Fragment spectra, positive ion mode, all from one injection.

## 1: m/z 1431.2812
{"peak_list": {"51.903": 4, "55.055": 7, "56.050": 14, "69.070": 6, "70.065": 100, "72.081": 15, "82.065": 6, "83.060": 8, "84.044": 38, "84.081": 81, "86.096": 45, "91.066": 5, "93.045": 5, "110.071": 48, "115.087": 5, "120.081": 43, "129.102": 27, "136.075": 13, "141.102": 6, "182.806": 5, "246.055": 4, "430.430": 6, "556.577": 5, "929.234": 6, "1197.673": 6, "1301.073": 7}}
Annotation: Fragments with one fitting formula: 141.102 C7H13N2O+, 136.075 C8H10NO+, 129.102 C6H13N2O+, 120.081 C8H10N+, 115.087 C5H11N2O+, 110.071 C5H8N3+, 86.096 C5H12N+, 84.081 C5H10N+, 84.044 C4H6NO+, 83.060 C4H7N2+, 82.065 C5H8N+, 72.081 C4H10N+, 70.065 C4H8N+, 69.070 C5H9+, 56.050 C3H6N+, 55.055 C4H7+. Often a marker: 120.081 (phenylalanine immonium), 110.071 (histidine immonium), 86.096 (leucine or isoleucine immonium); isomers are possible. No confident formula. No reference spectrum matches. RT = 5.3 min

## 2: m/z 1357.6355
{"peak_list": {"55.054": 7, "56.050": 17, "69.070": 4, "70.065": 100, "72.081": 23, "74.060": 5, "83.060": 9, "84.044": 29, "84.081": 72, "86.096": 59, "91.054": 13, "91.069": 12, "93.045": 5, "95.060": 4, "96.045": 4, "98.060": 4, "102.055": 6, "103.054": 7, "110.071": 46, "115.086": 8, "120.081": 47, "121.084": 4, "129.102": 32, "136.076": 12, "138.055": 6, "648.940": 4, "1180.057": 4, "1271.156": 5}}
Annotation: Fragments with one fitting formula: 138.055 C7H8NO2+, 136.076 C8H10NO+, 129.102 C6H13N2O+, 120.081 C8H10N+, 115.086 C5H11N2O+, 110.071 C5H8N3+, 103.054 C8H7+, 102.055 C4H8NO2+, 91.054 C7H7+, 86.096 C5H12N+, 84.081 C5H10N+, 84.044 C4H6NO+, 83.060 C4H7N2+, 72.081 C4H10N+, 70.065 C4H8N+, 56.050 C3H6N+, 55.054 C4H7+. Often a marker: 120.081 (phenylalanine immonium), 110.071 (histidine immonium), 86.096 (leucine or isoleucine immonium); isomers are possible. No confident formula. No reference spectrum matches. RT = 5.3 min

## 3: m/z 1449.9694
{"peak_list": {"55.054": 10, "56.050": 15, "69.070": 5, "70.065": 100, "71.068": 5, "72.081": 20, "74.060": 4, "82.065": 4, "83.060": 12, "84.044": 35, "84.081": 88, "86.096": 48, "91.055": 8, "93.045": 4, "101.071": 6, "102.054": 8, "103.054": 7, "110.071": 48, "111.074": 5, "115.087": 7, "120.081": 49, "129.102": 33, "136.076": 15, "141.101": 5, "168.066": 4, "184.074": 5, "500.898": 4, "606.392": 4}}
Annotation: Fragments with one fitting formula: 136.076 C8H10NO+, 129.102 C6H13N2O+, 120.081 C8H10N+, 115.087 C5H11N2O+, 110.071 C5H8N3+, 103.054 C8H7+, 102.054 C4H8NO2+, 101.071 C4H9N2O+, 91.055 C7H7+, 86.096 C5H12N+, 84.081 C5H10N+, 84.044 C4H6NO+, 83.060 C4H7N2+, 72.081 C4H10N+, 70.065 C4H8N+, 56.050 C3H6N+, 55.054 C4H7+. Often a marker: 120.081 (phenylalanine immonium), 110.071 (histidine immonium), 84.081 (lysine or pipecolate immonium); isomers are possible. No confident formula. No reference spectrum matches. RT = 5.3 min

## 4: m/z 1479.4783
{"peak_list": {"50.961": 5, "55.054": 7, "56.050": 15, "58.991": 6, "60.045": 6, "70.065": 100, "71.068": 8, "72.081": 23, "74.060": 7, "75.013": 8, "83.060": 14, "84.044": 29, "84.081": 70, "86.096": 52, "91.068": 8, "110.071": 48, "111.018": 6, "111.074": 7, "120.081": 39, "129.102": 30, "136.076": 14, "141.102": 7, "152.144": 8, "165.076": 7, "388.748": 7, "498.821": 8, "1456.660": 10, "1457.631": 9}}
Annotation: Fragments with one fitting formula: 152.144 C10H18N+, 141.102 C7H13N2O+, 129.102 C6H13N2O+, 120.081 C8H10N+, 110.071 C5H8N3+, 86.096 C5H12N+, 84.081 C5H10N+, 84.044 C4H6NO+, 83.060 C4H7N2+, 74.060 C3H8NO+, 72.081 C4H10N+, 70.065 C4H8N+, 56.050 C3H6N+, 55.054 C4H7+. Often a marker: 120.081 (phenylalanine immonium), 110.071 (histidine immonium), 86.096 (leucine or isoleucine immonium); isomers are possible. No confident formula. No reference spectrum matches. RT = 5.4 min

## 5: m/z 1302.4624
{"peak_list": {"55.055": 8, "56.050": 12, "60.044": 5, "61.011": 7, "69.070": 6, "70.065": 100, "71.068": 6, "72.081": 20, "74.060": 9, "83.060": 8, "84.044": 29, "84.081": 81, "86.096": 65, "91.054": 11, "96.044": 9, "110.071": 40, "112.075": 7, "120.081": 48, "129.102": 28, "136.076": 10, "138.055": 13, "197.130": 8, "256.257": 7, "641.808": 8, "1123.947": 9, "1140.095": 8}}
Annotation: Fragments with one fitting formula: 138.055 C7H8NO2+, 136.076 C8H10NO+, 129.102 C6H13N2O+, 120.081 C8H10N+, 112.075 C6H10NO+, 110.071 C5H8N3+, 96.044 C5H6NO+, 91.054 C7H7+, 86.096 C5H12N+, 84.081 C5H10N+, 84.044 C4H6NO+, 83.060 C4H7N2+, 74.060 C3H8NO+, 72.081 C4H10N+, 70.065 C4H8N+, 69.070 C5H9+, 60.044 C2H6NO+, 56.050 C3H6N+, 55.055 C4H7+. Often a marker: 120.081 (phenylalanine immonium), 110.071 (histidine immonium), 86.096 (leucine or isoleucine immonium); isomers are possible. No confident formula. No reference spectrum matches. RT = 5.4 min

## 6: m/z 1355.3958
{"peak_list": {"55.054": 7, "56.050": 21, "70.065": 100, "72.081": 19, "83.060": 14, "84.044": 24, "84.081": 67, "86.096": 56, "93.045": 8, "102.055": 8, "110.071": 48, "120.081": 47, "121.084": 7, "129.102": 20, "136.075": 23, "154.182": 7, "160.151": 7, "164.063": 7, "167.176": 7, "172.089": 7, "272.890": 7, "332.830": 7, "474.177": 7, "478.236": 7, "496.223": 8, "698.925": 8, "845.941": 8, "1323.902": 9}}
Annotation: Fragments with one fitting formula: 136.075 C8H10NO+, 129.102 C6H13N2O+, 120.081 C8H10N+, 110.071 C5H8N3+, 102.055 C4H8NO2+, 93.045 C5H5N2+, 86.096 C5H12N+, 84.081 C5H10N+, 84.044 C4H6NO+, 83.060 C4H7N2+, 72.081 C4H10N+, 70.065 C4H8N+, 56.050 C3H6N+, 55.054 C4H7+. Often a marker: 136.075 (tyrosine immonium), 120.081 (phenylalanine immonium), 110.071 (histidine immonium); isomers are possible. No confident formula. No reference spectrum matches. RT = 5.5 min

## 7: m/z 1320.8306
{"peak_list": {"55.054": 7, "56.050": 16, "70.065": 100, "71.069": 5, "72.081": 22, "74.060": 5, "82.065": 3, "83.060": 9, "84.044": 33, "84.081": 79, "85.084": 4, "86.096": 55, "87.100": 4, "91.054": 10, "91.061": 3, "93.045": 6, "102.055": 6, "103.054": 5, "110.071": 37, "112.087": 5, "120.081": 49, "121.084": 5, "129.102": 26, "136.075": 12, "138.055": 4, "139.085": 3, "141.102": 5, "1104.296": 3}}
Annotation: Fragments with one fitting formula: 136.075 C8H10NO+, 129.102 C6H13N2O+, 120.081 C8H10N+, 110.071 C5H8N3+, 103.054 C8H7+, 102.055 C4H8NO2+, 93.045 C5H5N2+, 91.054 C7H7+, 86.096 C5H12N+, 84.081 C5H10N+, 84.044 C4H6NO+, 83.060 C4H7N2+, 72.081 C4H10N+, 70.065 C4H8N+, 56.050 C3H6N+, 55.054 C4H7+. Often a marker: 120.081 (phenylalanine immonium), 110.071 (histidine immonium), 86.096 (leucine or isoleucine immonium); isomers are possible. No confident formula. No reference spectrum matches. RT = 5.3 min

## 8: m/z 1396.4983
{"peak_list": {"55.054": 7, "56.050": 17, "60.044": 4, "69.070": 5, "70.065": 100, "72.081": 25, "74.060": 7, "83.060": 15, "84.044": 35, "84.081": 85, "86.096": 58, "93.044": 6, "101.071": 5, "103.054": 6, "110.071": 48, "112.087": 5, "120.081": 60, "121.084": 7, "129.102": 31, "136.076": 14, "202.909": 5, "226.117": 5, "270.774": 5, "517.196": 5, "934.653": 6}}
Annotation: Fragments with one fitting formula: 136.076 C8H10NO+, 129.102 C6H13N2O+, 120.081 C8H10N+, 112.087 C5H10N3+, 110.071 C5H8N3+, 103.054 C8H7+, 101.071 C4H9N2O+, 93.044 C5H5N2+, 86.096 C5H12N+, 84.081 C5H10N+, 84.044 C4H6NO+, 83.060 C4H7N2+, 74.060 C3H8NO+, 72.081 C4H10N+, 70.065 C4H8N+, 56.050 C3H6N+, 55.054 C4H7+. Often a marker: 120.081 (phenylalanine immonium), 110.071 (histidine immonium), 86.096 (leucine or isoleucine immonium); isomers are possible. No confident formula. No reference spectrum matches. RT = 5.3 min

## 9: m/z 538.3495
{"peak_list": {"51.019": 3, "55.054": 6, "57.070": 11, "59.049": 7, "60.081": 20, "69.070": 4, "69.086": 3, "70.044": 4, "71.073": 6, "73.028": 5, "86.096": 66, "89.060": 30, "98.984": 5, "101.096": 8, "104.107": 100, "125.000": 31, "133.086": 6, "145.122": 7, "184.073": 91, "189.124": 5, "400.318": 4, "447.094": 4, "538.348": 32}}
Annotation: Probably LPC 18:1;O, C26H52NO8P, as [M+H]+. RT = 6.9 min.
Fragment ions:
  55.054: C4H7+
  57.070: C4H9+
  59.049: C3H7O+
  60.081: C3H10N+
  73.028: C3H5O2+
  86.096: C5H12N+
  89.060: C4H9O2+
  98.984: H4O4P+
  101.096: C6H13O+
  104.107: C5H14NO+
  125.000: C2H6O4P+
  133.086: C6H13O3+
  145.122: C8H17O2+
  184.073: C5H15NO4P+
  538.348: C26H53NO8P+ precursor

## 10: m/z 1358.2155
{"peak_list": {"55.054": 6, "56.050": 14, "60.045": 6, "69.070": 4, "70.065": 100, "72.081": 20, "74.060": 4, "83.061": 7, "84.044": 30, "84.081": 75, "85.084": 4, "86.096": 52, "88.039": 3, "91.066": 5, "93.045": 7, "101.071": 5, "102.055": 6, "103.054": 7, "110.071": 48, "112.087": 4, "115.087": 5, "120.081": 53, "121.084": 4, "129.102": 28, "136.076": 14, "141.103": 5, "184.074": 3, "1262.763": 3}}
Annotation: Fragments with one fitting formula: 141.103 C7H13N2O+, 136.076 C8H10NO+, 129.102 C6H13N2O+, 120.081 C8H10N+, 115.087 C5H11N2O+, 110.071 C5H8N3+, 103.054 C8H7+, 102.055 C4H8NO2+, 93.045 C5H5N2+, 86.096 C5H12N+, 84.081 C5H10N+, 84.044 C4H6NO+, 83.061 C4H7N2+, 72.081 C4H10N+, 70.065 C4H8N+, 60.045 C2H6NO+, 56.050 C3H6N+, 55.054 C4H7+. Often a marker: 120.081 (phenylalanine immonium), 110.071 (histidine immonium), 84.081 (lysine or pipecolate immonium); isomers are possible. No confident formula. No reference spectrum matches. RT = 5.3 min

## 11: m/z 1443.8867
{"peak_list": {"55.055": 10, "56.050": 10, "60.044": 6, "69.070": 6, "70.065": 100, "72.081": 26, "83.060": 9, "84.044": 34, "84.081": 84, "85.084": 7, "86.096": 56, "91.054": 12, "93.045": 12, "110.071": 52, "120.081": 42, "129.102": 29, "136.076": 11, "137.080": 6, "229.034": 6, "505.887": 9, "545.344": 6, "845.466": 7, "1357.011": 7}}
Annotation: Fragments with one fitting formula: 136.076 C8H10NO+, 129.102 C6H13N2O+, 120.081 C8H10N+, 110.071 C5H8N3+, 93.045 C5H5N2+, 91.054 C7H7+, 86.096 C5H12N+, 84.081 C5H10N+, 84.044 C4H6NO+, 83.060 C4H7N2+, 72.081 C4H10N+, 70.065 C4H8N+, 69.070 C5H9+, 60.044 C2H6NO+, 56.050 C3H6N+, 55.055 C4H7+. Often a marker: 120.081 (phenylalanine immonium), 110.071 (histidine immonium), 86.096 (leucine or isoleucine immonium); isomers are possible. No confident formula. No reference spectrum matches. RT = 5.4 min

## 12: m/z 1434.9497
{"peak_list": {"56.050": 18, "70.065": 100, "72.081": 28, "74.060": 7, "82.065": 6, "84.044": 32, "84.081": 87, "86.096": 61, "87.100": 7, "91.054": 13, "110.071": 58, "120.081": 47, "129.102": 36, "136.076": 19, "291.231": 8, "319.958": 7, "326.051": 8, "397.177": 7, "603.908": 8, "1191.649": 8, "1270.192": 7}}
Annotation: Fragments with one fitting formula: 136.076 C8H10NO+, 129.102 C6H13N2O+, 120.081 C8H10N+, 110.071 C5H8N3+, 91.054 C7H7+, 86.096 C5H12N+, 84.081 C5H10N+, 84.044 C4H6NO+, 82.065 C5H8N+, 74.060 C3H8NO+, 72.081 C4H10N+, 70.065 C4H8N+, 56.050 C3H6N+. Often a marker: 136.076 (tyrosine immonium), 120.081 (phenylalanine immonium), 110.071 (histidine immonium); isomers are possible. No confident formula. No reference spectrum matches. RT = 6.1 min

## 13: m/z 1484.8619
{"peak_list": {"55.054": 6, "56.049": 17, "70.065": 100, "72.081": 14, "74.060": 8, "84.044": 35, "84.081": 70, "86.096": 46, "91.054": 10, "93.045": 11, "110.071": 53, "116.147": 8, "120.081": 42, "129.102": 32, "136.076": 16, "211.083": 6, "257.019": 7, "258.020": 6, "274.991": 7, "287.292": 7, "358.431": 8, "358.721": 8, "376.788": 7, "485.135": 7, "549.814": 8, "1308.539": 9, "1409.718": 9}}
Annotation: Fragments with one fitting formula: 136.076 C8H10NO+, 129.102 C6H13N2O+, 120.081 C8H10N+, 110.071 C5H8N3+, 93.045 C5H5N2+, 91.054 C7H7+, 86.096 C5H12N+, 84.081 C5H10N+, 84.044 C4H6NO+, 74.060 C3H8NO+, 72.081 C4H10N+, 70.065 C4H8N+, 56.049 C3H6N+, 55.054 C4H7+. Often a marker: 136.076 (tyrosine immonium), 120.081 (phenylalanine immonium), 110.071 (histidine immonium); isomers are possible. No confident formula. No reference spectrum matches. RT = 5.4 min

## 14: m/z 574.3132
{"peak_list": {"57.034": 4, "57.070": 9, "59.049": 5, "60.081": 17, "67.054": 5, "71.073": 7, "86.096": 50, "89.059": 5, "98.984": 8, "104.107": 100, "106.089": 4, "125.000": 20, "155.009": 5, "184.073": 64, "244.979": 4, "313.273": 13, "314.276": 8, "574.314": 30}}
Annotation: Likely formula C28H48NO9P ([M+H]+, ion C28H49NO9P+). RT = 6.6 min.
Fragment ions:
  57.034: C3H5O+
  57.070: C4H9+
  59.049: C3H7O+
  60.081: C3H10N+
  67.054: C5H7+
  86.096: C5H12N+
  89.059: C4H9O2+
  98.984: H4O4P+
  104.107: C5H14NO+
  125.000: C2H6O4P+
  155.009: C3H8O5P+
  184.073: C5H15NO4P+
  313.273: C19H37O3+
  574.314: C28H49NO9P+ precursor

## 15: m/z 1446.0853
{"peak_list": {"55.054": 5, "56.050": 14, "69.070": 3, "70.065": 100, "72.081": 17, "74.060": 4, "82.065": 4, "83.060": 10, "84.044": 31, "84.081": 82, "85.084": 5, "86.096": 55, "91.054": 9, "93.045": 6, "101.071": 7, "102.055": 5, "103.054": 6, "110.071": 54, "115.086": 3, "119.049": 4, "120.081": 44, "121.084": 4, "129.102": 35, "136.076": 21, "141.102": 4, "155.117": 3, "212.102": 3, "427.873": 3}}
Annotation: Fragments with one fitting formula: 136.076 C8H10NO+, 129.102 C6H13N2O+, 120.081 C8H10N+, 110.071 C5H8N3+, 103.054 C8H7+, 101.071 C4H9N2O+, 93.045 C5H5N2+, 91.054 C7H7+, 86.096 C5H12N+, 84.081 C5H10N+, 84.044 C4H6NO+, 83.060 C4H7N2+, 72.081 C4H10N+, 70.065 C4H8N+, 56.050 C3H6N+, 55.054 C4H7+. Often a marker: 136.076 (tyrosine immonium), 120.081 (phenylalanine immonium), 110.071 (histidine immonium); isomers are possible. No confident formula. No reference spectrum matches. RT = 5.3 min

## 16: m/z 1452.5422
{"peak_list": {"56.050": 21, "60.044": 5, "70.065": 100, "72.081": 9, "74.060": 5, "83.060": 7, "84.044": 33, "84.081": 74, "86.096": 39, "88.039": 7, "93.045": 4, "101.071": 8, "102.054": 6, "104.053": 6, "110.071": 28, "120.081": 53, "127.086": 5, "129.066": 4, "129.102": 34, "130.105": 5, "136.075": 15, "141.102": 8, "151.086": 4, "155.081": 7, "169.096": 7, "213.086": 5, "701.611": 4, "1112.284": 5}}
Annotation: Fragments with one fitting formula: 155.081 C7H11N2O2+, 141.102 C7H13N2O+, 136.075 C8H10NO+, 129.102 C6H13N2O+, 120.081 C8H10N+, 110.071 C5H8N3+, 102.054 C4H8NO2+, 101.071 C4H9N2O+, 88.039 C3H6NO2+, 86.096 C5H12N+, 84.081 C5H10N+, 84.044 C4H6NO+, 83.060 C4H7N2+, 72.081 C4H10N+, 70.065 C4H8N+, 56.050 C3H6N+. Often a marker: 136.075 (tyrosine immonium), 120.081 (phenylalanine immonium), 110.071 (histidine immonium); isomers are possible. No confident formula. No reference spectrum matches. RT = 5.5 min

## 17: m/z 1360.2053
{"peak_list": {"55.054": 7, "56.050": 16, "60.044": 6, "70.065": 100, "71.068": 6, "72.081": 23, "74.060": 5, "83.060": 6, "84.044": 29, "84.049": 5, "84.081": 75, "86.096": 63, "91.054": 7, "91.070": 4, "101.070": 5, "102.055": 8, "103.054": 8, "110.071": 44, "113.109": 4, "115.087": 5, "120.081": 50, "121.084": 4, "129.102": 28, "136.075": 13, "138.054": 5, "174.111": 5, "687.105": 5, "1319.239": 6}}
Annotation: Fragments with one fitting formula: 138.054 C7H8NO2+, 136.075 C8H10NO+, 129.102 C6H13N2O+, 120.081 C8H10N+, 110.071 C5H8N3+, 103.054 C8H7+, 102.055 C4H8NO2+, 101.070 C4H9N2O+, 91.054 C7H7+, 86.096 C5H12N+, 84.081 C5H10N+, 84.044 C4H6NO+, 83.060 C4H7N2+, 72.081 C4H10N+, 70.065 C4H8N+, 60.044 C2H6NO+, 56.050 C3H6N+, 55.054 C4H7+. Often a marker: 120.081 (phenylalanine immonium), 110.071 (histidine immonium), 86.096 (leucine or isoleucine immonium); isomers are possible. No confident formula. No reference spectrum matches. RT = 5.3 min

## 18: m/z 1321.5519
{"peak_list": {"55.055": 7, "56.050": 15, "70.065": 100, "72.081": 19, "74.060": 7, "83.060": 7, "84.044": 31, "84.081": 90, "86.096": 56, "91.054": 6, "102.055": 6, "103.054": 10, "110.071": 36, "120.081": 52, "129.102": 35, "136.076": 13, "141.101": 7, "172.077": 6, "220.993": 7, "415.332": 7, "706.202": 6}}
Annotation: Fragments with one fitting formula: 136.076 C8H10NO+, 129.102 C6H13N2O+, 120.081 C8H10N+, 110.071 C5H8N3+, 103.054 C8H7+, 102.055 C4H8NO2+, 91.054 C7H7+, 86.096 C5H12N+, 84.081 C5H10N+, 84.044 C4H6NO+, 83.060 C4H7N2+, 74.060 C3H8NO+, 72.081 C4H10N+, 70.065 C4H8N+, 56.050 C3H6N+, 55.055 C4H7+. Often a marker: 120.081 (phenylalanine immonium), 110.071 (histidine immonium), 86.096 (leucine or isoleucine immonium); isomers are possible. No confident formula. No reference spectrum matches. RT = 5.6 min

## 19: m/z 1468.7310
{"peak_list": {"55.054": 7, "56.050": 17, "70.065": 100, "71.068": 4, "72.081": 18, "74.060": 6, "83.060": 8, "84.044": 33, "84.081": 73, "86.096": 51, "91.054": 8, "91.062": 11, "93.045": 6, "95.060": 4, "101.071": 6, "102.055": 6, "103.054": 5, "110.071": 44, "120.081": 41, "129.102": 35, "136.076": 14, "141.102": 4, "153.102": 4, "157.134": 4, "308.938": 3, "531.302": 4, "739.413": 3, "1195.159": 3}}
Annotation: Fragments with one fitting formula: 136.076 C8H10NO+, 129.102 C6H13N2O+, 120.081 C8H10N+, 110.071 C5H8N3+, 102.055 C4H8NO2+, 101.071 C4H9N2O+, 93.045 C5H5N2+, 91.054 C7H7+, 86.096 C5H12N+, 84.081 C5H10N+, 84.044 C4H6NO+, 83.060 C4H7N2+, 74.060 C3H8NO+, 72.081 C4H10N+, 70.065 C4H8N+, 56.050 C3H6N+, 55.054 C4H7+. Often a marker: 120.081 (phenylalanine immonium), 110.071 (histidine immonium), 86.096 (leucine or isoleucine immonium); isomers are possible. No confident formula. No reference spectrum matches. RT = 5.2 min

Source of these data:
Species: Mus musculus
Instrument: Q Exactive
Material: blood serum
Genotype: wild type
Extract: 70% methanol
Title: BAAT knockout mouse metabolome
Accession: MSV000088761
